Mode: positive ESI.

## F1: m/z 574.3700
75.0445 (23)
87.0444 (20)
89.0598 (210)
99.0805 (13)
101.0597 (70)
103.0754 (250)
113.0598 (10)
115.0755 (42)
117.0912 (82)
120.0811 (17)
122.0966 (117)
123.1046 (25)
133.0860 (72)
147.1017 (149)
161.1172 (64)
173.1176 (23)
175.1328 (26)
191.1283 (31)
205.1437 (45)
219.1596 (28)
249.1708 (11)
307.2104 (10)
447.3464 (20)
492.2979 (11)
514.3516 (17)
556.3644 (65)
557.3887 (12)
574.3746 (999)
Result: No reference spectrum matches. Candidate ion formulas, none certain: C28H52N3O9+ (score 0.53, explains 95%). Small ions: 147.1017 C7H15O3+, 103.0754 C5H11O2+, 89.0598 C4H9O2+. Possible markers: 89.0598 (polyethylene glycol unit). Eluted at 435 s.

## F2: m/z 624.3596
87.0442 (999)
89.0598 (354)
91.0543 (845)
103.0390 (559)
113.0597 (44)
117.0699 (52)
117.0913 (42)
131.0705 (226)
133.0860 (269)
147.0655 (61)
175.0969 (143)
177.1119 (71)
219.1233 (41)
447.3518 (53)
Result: Likely formula C29H50O13 ([M+NH4]+, ion C29H54NO13+). This scan alone may not settle the call. (p = 0.90). Eluted at 433 s.
Possible structures for C29H50O13 [M+NH4]+ (probability): O=C(OCCOCCOCCOCCOCCOCCOCCOCCOCCOCCOCCO)c1ccccc1 (in silico) (17%); other (83%)

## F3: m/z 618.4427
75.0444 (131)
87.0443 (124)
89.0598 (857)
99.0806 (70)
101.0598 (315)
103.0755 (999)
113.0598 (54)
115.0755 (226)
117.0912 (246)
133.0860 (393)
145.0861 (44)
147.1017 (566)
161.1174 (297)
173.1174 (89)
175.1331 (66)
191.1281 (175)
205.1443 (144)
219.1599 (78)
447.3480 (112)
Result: Main product ions: 103.0755 C5H11O2+, 89.0598 C4H9O2+. Likely formula C29H60O12 ([M+NH4]+, ion C29H64NO12+). (p = 0.81). Eluted at 435 s.

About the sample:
Source: Pseudo-nitzschia subpacifica
Instrument: Q-Exactive
Preparation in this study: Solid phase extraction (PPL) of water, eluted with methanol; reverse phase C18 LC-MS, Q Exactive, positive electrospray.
Extract: unfiltered
Material: culture dissolved organic matter
Title: Pseudonitzschia Metabolomes
